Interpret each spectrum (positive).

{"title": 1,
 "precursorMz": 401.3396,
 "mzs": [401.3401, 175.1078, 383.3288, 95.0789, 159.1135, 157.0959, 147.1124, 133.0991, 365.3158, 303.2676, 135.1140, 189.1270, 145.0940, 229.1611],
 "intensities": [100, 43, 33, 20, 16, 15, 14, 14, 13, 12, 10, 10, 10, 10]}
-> Composition C27H45O2+; not identified further. Retention 8.0 min.

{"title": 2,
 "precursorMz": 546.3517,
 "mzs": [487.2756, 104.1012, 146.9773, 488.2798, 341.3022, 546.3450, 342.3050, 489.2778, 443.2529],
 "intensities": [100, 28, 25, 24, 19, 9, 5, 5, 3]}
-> Likely the lipid LPC 18:0 (C26H54NO7P, [M+Na]+). Confidence 0.87. Retention 6.4 min.
Annotated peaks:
- 341.3022 C21H41O3+
- 487.2756 C23H45NaO7P+ loss of C3H9N

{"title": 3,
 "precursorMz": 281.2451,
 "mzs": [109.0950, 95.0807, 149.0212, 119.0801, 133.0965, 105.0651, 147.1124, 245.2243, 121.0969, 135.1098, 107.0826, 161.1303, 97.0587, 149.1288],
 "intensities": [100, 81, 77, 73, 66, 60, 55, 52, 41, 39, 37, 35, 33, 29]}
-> Best ion formula, uncertain: C18H33O2+. Some main peaks are unassigned, so the spectrum may be mixed. Retention 7.2 min.

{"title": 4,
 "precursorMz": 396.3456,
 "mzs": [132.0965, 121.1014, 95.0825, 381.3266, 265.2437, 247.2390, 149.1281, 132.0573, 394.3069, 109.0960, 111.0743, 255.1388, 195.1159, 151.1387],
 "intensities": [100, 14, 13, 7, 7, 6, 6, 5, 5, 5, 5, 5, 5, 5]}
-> Best ion formula, uncertain: C24H46NO3+. Some main peaks are unassigned, so the spectrum may be mixed. Retention 7.6 min.

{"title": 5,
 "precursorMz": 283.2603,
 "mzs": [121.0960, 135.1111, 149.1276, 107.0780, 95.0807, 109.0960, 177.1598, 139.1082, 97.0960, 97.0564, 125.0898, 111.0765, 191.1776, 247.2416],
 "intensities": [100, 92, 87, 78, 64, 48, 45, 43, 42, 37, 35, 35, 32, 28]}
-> Best ion formula, uncertain: C18H35O2+. This scan alone may not settle the call. Some main peaks are unassigned, so the spectrum may be mixed. Retention 7.6 min.

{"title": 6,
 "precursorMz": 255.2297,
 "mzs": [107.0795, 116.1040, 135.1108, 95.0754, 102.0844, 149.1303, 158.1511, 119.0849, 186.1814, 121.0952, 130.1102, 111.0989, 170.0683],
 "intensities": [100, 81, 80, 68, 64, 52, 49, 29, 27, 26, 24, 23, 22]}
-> Best ion formula, uncertain: C16H31O2+. This scan alone may not settle the call. Some main peaks are unassigned, so the spectrum may be mixed. Retention 7.1 min.

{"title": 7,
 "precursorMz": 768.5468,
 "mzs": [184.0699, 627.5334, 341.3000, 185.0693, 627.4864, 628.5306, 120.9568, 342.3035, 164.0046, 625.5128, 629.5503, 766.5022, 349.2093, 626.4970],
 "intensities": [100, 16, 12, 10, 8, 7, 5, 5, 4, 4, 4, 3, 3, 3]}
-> Best ion formula, uncertain: C43H79NO8P+. Retention 7.3 min.

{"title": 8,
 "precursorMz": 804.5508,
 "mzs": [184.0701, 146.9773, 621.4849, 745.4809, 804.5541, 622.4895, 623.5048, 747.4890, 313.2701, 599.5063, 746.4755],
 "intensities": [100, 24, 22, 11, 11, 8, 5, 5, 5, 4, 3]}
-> Composition C46H79NO8P+; not identified further. Retention 7.6 min.

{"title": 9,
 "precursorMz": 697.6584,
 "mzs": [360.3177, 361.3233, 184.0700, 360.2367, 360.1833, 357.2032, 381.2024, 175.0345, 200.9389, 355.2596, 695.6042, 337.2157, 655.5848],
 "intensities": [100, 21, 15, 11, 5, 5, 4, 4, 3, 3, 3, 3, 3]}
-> Composition C44H86N2NaO2+; not identified further. Another ion of the same compound would help confirm this. Some main peaks are unassigned, so the spectrum may be mixed. Retention 8.3 min.

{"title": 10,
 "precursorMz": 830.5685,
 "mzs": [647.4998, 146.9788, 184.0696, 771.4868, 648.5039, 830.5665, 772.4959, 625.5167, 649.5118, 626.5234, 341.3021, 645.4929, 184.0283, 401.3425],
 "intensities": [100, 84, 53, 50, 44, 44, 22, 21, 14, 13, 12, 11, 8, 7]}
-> Ion C46H82NNaO8P+, likely [M+Na]+ of C46H82NO8P; structure open. Confidence 0.71. Retention 8.0 min.
Annotated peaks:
- 341.3021 C21H41O3+
- 771.4868 C43H73NaO8P+ loss of C3H9N
- 772.4959 C42H72NNaO8P+ loss of C4H10
- 830.5665 C46H82NNaO8P+ (precursor)

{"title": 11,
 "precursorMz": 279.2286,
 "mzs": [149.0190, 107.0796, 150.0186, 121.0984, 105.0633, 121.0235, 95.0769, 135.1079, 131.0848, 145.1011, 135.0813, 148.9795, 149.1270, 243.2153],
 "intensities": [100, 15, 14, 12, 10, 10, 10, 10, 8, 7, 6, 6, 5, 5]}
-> Best ion formula, uncertain: C18H31O2+. This scan alone may not settle the call. Some main peaks are unassigned, so the spectrum may be mixed. Retention 6.9 min.

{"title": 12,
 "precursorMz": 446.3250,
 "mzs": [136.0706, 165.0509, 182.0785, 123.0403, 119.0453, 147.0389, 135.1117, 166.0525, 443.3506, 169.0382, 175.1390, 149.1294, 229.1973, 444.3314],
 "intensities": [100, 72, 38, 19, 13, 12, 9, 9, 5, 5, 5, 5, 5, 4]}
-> Best ion formula, uncertain: C27H44NO4+. This scan alone may not settle the call. Some main peaks are unassigned, so the spectrum may be mixed. Retention 6.9 min.

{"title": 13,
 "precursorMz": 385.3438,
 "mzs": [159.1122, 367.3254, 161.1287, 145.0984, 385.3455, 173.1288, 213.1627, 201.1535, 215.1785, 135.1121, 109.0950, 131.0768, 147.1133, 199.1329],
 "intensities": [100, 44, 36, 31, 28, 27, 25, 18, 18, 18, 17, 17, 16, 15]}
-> Best ion formula, uncertain: C27H45O+. Some main peaks are unassigned, so the spectrum may be mixed. Retention 7.2 min.

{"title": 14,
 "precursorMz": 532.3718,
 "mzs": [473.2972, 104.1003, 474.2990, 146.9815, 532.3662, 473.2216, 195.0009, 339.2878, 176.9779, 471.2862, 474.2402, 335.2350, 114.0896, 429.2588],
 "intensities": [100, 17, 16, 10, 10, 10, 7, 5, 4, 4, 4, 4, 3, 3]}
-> A weak lead: PC O-18:0, C26H56NO6P, [M+Na]+. Confidence 0.58. Retention 6.6 min.
Annotated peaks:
- 146.9815 C2H5NaO4P+
- 473.2972 C23H47NaO6P+ loss of C3H9N

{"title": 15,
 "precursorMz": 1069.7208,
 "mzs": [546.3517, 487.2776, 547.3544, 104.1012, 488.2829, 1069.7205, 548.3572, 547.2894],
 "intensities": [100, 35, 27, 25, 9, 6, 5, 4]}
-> Composition C52H108N2NaO14P2+; not identified further. Another ion of the same compound would help confirm this. Some main peaks are unassigned, so the spectrum may be mixed. Retention 6.4 min.

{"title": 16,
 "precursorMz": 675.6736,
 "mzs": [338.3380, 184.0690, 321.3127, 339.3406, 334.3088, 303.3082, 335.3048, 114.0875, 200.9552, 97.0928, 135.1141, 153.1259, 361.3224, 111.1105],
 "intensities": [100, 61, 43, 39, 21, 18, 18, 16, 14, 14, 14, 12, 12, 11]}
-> Composition C44H87N2O2+; not identified further. This scan alone may not settle the call. Confidence 0.95. Retention 8.3 min.
Annotated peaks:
- 135.1141 C5H15N2O2+
- 153.1259 C10H17O+
- 321.3127 C22H41O+
- 334.3088 C22H40NO+
- 335.3048 C21H39N2O+
- 338.3380 C22H44NO+
- 361.3224 C23H41N2O+

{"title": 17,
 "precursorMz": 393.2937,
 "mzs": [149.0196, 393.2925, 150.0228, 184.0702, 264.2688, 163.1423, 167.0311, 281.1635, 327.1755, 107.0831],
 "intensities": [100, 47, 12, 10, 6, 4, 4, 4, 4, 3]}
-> Ion C22H42NaO4+, likely [M+Na]+ of C22H42O4; structure open. Confidence 0.82. Retention 8.1 min.
Chance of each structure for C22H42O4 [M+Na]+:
- Dioctyl adipate, CCCCCCCCOC(=O)CCCCC(=O)OCCCCCCCC 22%
- none of these 78%

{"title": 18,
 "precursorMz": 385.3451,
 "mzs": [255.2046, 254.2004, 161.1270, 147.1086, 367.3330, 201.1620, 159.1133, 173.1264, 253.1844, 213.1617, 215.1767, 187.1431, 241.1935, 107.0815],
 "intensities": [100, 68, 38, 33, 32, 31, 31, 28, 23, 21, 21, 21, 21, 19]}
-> Composition C27H45O+; not identified further. Some main peaks are unassigned, so the spectrum may be mixed. Retention 6.5 min.

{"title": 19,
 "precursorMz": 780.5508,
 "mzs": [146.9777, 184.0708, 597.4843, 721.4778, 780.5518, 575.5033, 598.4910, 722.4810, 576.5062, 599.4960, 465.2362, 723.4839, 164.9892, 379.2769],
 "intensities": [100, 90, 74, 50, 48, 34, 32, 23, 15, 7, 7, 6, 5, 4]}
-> Composition C42H80NNaO8P+; not identified further. Confidence 0.98. Retention 7.2 min.
Annotated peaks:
- 465.2362 C23H39NaO6P+
- 721.4778 C39H71NaO8P+ loss of C3H9N
- 780.5518 C42H80NNaO8P+ (precursor)

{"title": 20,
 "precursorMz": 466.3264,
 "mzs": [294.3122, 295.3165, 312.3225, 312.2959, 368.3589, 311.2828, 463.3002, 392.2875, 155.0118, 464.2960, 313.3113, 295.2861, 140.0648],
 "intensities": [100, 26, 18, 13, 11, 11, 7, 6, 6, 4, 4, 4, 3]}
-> Composition C23H49NO6P+; not identified further. This scan alone may not settle the call. Confidence 0.95. Retention 6.6 min.
Annotated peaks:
- 294.3122 C20H40N+
- 312.3225 C20H42NO+
- 313.3113 C20H41O2+
- 392.2875 C20H43NO4P+ loss of C3H6O2

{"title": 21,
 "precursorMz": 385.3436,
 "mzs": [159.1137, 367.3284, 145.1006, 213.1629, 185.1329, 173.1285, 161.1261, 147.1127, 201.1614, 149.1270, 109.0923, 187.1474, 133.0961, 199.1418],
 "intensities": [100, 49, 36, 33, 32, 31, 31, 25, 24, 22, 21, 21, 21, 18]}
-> Best ion formula, uncertain: C27H45O+. Some main peaks are unassigned, so the spectrum may be mixed. Retention 7.8 min.

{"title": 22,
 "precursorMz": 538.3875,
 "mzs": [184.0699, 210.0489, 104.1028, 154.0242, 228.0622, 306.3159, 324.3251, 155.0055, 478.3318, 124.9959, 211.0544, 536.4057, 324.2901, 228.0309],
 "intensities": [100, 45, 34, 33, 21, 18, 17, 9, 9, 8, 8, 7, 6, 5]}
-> Ion C27H57NO7P+, likely [M+H]+ of C27H56NO7P; structure open. Retention 6.7 min.

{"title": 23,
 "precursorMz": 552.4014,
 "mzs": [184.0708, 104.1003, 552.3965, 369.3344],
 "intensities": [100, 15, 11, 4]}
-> Composition C28H59NO7P+; not identified further. This scan alone may not settle the call. Confidence 0.96. Retention 7.0 min.

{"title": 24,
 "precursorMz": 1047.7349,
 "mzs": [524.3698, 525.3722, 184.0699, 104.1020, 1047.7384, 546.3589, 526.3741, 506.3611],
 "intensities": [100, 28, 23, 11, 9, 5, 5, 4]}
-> Composition C52H109N2O14P2+; not identified further. Some main peaks are unassigned, so the spectrum may be mixed. Retention 6.4 min.

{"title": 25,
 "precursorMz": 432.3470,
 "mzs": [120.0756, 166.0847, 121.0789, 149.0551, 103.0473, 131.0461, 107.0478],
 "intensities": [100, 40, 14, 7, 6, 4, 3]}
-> Best ion formula, uncertain: C27H46NO3+. This scan alone may not settle the call. Some main peaks are unassigned, so the spectrum may be mixed. Retention 7.9 min.

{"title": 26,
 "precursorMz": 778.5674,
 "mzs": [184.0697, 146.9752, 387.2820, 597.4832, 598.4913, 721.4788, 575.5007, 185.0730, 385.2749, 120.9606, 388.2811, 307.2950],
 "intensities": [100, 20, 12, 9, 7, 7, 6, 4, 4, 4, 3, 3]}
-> Best ion formula, uncertain: C45H81NO7P+. Retention 7.9 min.

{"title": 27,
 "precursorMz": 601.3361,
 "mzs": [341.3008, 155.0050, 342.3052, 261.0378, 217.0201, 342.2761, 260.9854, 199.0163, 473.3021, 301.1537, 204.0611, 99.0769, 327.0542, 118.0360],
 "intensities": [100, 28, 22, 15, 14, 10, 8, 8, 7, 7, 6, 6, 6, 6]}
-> Likely the lipid LPI 18:0 (C27H53O12P, [M+H]+). Confidence 0.71. Retention 6.7 min.
Annotated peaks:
- 301.1537 C15H26O4P+
- 341.3008 C21H41O3+
- 473.3021 C25H46O6P+

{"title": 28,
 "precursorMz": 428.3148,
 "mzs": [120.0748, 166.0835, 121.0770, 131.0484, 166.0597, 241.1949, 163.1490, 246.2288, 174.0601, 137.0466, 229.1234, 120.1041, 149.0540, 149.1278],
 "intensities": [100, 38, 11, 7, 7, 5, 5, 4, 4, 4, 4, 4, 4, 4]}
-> Composition C27H42NO3+; not identified further. This scan alone may not settle the call. Some main peaks are unassigned, so the spectrum may be mixed. Retention 7.2 min.

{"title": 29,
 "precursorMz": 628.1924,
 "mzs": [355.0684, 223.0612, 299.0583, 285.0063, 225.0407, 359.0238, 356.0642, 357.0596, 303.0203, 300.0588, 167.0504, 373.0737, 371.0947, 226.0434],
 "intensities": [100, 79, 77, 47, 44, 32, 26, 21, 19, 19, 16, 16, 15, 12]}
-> Reads as siloxane background ion. Confidence 0.95. Retention 8.1 min.

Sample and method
Source given for the study: animalia
Mass spectrometer: maXis
Preparation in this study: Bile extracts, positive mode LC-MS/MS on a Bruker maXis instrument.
Material: bile
Method: positive mode LC-MS/MS, maXis
Project: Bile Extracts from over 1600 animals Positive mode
